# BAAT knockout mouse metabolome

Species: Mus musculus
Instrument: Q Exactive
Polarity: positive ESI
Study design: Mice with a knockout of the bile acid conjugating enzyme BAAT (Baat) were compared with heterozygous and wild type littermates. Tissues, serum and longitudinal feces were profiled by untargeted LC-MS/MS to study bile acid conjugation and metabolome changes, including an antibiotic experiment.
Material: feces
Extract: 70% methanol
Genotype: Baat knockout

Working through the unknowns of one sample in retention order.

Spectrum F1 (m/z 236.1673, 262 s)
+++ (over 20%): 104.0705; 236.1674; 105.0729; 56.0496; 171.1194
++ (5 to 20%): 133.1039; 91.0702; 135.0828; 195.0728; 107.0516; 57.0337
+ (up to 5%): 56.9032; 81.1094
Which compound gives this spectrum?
Candidate ion formulas, none certain: C11H26NO2S+ (score 0.65, explains 66%). Top candidate: [M+H]+ of C11H25NO2S. Under C11H26NO2S+: peaks explained: 171.1194 C10H19S+, 135.0828 C6H15OS+, 133.1039 C7H17S+, 107.0516 C4H11OS+, 104.0705 C4H10NO2+, 57.0337 C3H5O+, 56.0496 C3H6N+. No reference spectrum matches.

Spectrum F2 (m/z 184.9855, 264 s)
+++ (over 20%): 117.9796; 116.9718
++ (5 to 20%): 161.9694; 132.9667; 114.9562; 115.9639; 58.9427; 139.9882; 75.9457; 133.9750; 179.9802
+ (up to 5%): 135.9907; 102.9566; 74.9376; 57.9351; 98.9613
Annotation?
Reads as inorganic or metal-containing ion.

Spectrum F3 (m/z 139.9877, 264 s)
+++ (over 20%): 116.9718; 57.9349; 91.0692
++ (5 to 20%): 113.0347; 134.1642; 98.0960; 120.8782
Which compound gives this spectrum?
Formula: undetermined. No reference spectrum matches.

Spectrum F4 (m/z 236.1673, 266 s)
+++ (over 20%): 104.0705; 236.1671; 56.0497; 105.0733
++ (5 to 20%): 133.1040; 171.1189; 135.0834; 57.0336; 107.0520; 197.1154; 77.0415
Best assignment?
Candidate ion formulas, none certain: C11H26NO2S+ (score 0.80, explains 85%). Top candidate: [M+H]+ of C11H25NO2S. Under C11H26NO2S+: fragment formulas: 135.0834 C6H15OS+, 133.1040 C7H17S+, 107.0520 C4H11OS+, 104.0705 C4H10NO2+, 77.0415 C3H9S+, 57.0336 C3H5O+, 56.0497 C3H6N+. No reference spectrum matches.

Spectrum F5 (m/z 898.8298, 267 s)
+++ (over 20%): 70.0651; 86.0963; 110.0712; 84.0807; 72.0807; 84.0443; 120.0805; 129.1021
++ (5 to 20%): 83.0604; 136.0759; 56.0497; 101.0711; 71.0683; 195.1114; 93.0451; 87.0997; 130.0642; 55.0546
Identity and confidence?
Fragments with one fitting formula: 136.0759 C8H10NO+, 129.1021 C6H13N2O+, 120.0805 C8H10N+, 110.0712 C5H8N3+, 101.0711 C4H9N2O+, 93.0451 C5H5N2+, 86.0963 C5H12N+, 84.0807 C5H10N+, 84.0443 C4H6NO+, 83.0604 C4H7N2+, 72.0807 C4H10N+, 70.0651 C4H8N+, 56.0497 C3H6N+, 55.0546 C4H7+. Often a marker: 120.0805 (phenylalanine immonium), 110.0712 (histidine immonium), 86.0963 (leucine or isoleucine immonium); isomers are possible. Formula: undetermined. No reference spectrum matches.

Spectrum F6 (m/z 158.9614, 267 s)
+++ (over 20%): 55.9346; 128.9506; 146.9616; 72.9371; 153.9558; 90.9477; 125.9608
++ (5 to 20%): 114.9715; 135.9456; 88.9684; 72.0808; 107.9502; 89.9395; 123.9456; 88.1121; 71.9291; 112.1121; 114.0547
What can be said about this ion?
Reads as inorganic or metal-containing ion.

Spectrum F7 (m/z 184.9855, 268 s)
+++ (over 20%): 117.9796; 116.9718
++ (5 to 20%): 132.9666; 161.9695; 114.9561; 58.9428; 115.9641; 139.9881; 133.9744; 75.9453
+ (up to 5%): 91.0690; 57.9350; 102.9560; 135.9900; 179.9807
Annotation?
Reads as inorganic or metal-containing ion.

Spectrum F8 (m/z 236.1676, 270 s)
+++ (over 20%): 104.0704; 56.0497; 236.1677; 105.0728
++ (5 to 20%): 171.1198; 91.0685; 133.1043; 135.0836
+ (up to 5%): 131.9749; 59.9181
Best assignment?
Candidate ion formulas, none certain: C11H26NO2S+ (score 0.79, explains 79%). Top candidate: [M+H]+ of C11H25NO2S. Under C11H26NO2S+: peaks explained: 171.1198 C10H19S+, 135.0836 C6H15OS+, 133.1043 C7H17S+, 104.0704 C4H10NO2+, 56.0497 C3H6N+. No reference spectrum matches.
